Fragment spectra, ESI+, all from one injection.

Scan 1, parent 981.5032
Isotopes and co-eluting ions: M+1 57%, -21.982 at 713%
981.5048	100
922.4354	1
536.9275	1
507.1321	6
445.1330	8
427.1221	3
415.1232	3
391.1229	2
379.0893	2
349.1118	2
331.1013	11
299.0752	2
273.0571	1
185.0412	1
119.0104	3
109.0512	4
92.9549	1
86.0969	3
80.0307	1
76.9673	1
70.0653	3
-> Small ions: 109.0512 C4H5N4+, 86.0969 C5H12N+, 70.0653 C4H8N+. Commonly read as 86.0969 (leucine or isoleucine immonium), 70.0653 (proline immonium), though other structures fit. No confident formula. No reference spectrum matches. tR 13.0 min. Collision energy 30.

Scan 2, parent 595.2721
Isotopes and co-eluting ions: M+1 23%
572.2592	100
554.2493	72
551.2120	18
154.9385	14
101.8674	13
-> Ion formula probably C26H47N2O9S2+. This ion alone may not settle the call. Much of the strong signal is not assigned to this ion. tR 13.2 min. Collision energy 30.

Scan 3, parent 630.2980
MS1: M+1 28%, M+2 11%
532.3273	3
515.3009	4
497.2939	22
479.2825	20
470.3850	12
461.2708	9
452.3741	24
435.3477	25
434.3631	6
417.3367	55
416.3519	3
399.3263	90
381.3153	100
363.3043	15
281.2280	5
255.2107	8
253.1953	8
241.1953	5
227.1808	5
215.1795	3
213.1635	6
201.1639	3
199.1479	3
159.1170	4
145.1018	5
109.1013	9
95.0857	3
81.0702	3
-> Small ions: 145.1018 C11H13+, 109.1013 C8H13+. No confident formula. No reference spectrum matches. tR 12.9 min. Collision energy 30.

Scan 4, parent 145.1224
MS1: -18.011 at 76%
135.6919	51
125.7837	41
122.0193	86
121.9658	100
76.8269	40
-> Ion formula probably C8H17O2+. Much of the strong signal is not assigned to this ion. tR 12.9 min. Collision energy 30.

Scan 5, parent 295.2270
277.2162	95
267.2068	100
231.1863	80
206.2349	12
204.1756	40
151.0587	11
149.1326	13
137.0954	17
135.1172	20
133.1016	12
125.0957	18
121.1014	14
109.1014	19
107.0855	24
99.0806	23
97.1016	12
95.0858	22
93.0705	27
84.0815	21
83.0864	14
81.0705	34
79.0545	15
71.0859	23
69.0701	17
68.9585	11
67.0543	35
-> Neutral losses: H2O to 277.2162. Small ions: 149.1326 C11H17+, 135.1172 C10H15+, 133.1016 C10H13+, 125.0957 C8H13O+, 121.1014 C9H13+, 109.1014 C8H13+, 107.0855 C8H11+, 99.0806 C6H11O+, 97.1016 C7H13+, 95.0858 C7H11+, 79.0545 C6H7+, 71.0859 C5H11+, 69.0701 C5H9+, 67.0543 C5H7+. No confident formula. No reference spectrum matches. tR 13.2 min. Collision energy 30.

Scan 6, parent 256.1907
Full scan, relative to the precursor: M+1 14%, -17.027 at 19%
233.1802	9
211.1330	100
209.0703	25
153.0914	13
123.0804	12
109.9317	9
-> Ion formula probably C14H26NO3+. Estimated probability 0.74. tR 13.1 min. Collision energy 30.
Annotated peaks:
m/z 123.0804 C8H11O+
m/z 153.0914 C9H13O2+
m/z 211.1330 C12H19O3+ (C2H7N lost)

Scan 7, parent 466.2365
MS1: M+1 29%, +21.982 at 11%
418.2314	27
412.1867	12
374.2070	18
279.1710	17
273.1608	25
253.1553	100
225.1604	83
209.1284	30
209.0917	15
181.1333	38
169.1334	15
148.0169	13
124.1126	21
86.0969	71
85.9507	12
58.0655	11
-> Small ions: 169.1334 C9H17N2O+, 124.1126 C8H14N+, 86.0969 C5H12N+, 58.0655 C3H8N+. Commonly read as 86.0969 (leucine or isoleucine immonium), though other structures fit. No confident formula. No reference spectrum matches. tR 13.0 min. Collision energy 30.

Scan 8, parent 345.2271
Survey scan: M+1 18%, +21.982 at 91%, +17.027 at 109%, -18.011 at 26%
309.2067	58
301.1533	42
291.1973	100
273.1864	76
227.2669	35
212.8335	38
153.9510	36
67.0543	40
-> Composition C18H33O6+; not identified further. tR 13.1 min. Collision energy 30.

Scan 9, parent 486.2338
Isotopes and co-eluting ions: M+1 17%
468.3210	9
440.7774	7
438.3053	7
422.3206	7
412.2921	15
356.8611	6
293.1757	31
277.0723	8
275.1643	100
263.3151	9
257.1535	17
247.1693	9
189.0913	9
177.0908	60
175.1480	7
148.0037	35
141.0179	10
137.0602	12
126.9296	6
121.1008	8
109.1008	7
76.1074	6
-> Composition C23H36NO10+; not identified further. A better scan would help confirm this. Estimated probability 0.97. tR 13.2 min. Collision energy 30.
Annotated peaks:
m/z 109.1008 C8H13+
m/z 121.1008 C9H13+
m/z 137.0602 C8H9O2+
m/z 141.0179 C6H5O4+
m/z 175.1480 C13H19+
m/z 177.0908 C11H13O2+
m/z 189.0913 C12H13O2+
m/z 247.1693 C16H23O2+
m/z 257.1535 C17H21O2+
m/z 275.1643 C17H23O3+
m/z 293.1757 C17H25O4+

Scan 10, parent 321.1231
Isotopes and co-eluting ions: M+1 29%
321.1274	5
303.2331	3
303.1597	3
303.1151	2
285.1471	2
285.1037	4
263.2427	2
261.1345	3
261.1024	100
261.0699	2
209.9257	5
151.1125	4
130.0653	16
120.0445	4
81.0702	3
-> Likely formula C19H16N2O3 ([M+H]+, ion C19H17N2O3+). Estimated probability 0.90. tR 13.1 min. Collision energy 30.
Possible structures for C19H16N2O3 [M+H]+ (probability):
CC(=O)CC1(O)c2cc(C)ccc2-n2c1nc1ccccc1c2=O: 28%
none of these: 72%
Annotated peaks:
m/z 120.0445 C7H6NO+
m/z 130.0653 C9H8N+
m/z 261.1024 C17H13N2O+ (C2H4O2 lost)
m/z 321.1274 precursor

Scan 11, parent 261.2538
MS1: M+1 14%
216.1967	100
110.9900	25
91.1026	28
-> Ion formula probably C14H33N2O2+. Estimated probability 0.62. tR 13.0 min. Collision energy 30.
Annotated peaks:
m/z 216.1967 C12H26NO2+ (C2H7N lost)

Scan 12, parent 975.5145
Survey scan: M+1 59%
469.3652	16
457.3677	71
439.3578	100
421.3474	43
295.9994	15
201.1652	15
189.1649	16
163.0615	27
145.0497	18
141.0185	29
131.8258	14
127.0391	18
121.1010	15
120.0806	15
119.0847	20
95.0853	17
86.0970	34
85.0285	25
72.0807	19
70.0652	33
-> Small ions: 145.0497 C6H9O4+, 141.0185 C6H5O4+, 127.0391 C6H7O3+, 121.1010 C9H13+, 120.0806 C8H10N+, 95.0853 C7H11+, 86.0970 C5H12N+, 85.0285 C4H5O2+, 72.0807 C4H10N+, 70.0652 C4H8N+. Commonly read as 86.0970 (leucine or isoleucine immonium), 70.0652 (proline immonium), though other structures fit. No confident formula. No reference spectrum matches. tR 12.9 min. Collision energy 30.

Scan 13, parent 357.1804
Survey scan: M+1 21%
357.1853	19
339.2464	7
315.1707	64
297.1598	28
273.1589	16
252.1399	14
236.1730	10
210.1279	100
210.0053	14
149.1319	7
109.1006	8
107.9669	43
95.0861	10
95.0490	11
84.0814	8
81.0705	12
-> Neutral losses: C2H2O to 315.1707, C2H4O2 to 297.1598. Small ions: 95.0861 C7H11+, 95.0490 C6H7O+, 84.0814 C5H10N+. No confident formula. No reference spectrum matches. tR 12.9 min. Collision energy 30.

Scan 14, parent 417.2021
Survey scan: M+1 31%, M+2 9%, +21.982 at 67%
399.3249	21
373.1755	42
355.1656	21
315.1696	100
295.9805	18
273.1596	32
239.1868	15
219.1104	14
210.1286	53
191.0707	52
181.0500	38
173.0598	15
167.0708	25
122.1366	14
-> Ion formula probably C22H29N2O6+. A better scan would help confirm this. Estimated probability 0.74. tR 13.0 min. Collision energy 30.
Annotated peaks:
m/z 167.0708 C9H11O3+
m/z 173.0598 C11H9O2+
m/z 181.0500 C9H9O4+
m/z 191.0707 C11H11O3+
m/z 210.1286 C15H16N+
m/z 273.1596 C16H21N2O2+
m/z 355.1656 C20H23N2O4+ (C2H6O2 lost)
m/z 373.1755 C20H25N2O5+ (C2H4O lost)

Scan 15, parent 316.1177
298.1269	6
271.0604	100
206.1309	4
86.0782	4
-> Ion formula probably C17H18NO5+. Estimated probability 0.52. tR 12.9 min. Collision energy 30.
Annotated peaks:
m/z 271.0604 C15H11O5+ (C2H7N lost)

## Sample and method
Acquired on: Thermo Q Exactive Orbitrap
Run type: pooled QC
Sample: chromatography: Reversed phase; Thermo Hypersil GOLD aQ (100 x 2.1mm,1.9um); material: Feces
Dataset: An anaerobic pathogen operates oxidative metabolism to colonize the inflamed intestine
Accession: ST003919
